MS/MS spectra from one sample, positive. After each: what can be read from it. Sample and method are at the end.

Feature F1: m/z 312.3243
72.0446	4.06% C3H6NO+
88.0756	6.62% C4H10NO+
102.0911	5.33% C5H12NO+
114.0911	3.91%
256.2619	100.00% C16H34NO+ (C4H8 lost)
257.2637	13.68%
310.3077	12.02%
312.3240	81.30% C20H42NO+ precursor
ID: [M+H]+ of C20H41NO; a weak lead is N-ethyloctadecanamide, CCCCCCCCCCCCCCCCCC(=O)NCC or something close to it. Estimated probability 0.52. It comes off at 9.3 min.

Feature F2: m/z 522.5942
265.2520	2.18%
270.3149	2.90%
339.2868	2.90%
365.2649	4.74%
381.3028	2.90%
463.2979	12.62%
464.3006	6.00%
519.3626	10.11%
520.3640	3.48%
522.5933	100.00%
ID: Tentative composition C36H76N+. This scan alone may not settle the call. It comes off at 9.2 min.

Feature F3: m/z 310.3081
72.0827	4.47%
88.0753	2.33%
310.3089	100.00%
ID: Tentative composition C20H40NO+. This scan alone may not settle the call. It comes off at 9.4 min.

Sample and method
Source given for the study: food metagenome
Instrument: maXis
Sample metadata: setting: solid material, frozen; food category: food_source_plant; method: C18 reverse phase UHPLC, ESI positive, Bruker maXis impact HD; extract: ethanol-water (19:1); material: Brussels_sprouts_cooked_from_fresh_fat_added_in_cooking
Data set: GFOP - Food - Beverage - Data set 1
Accession: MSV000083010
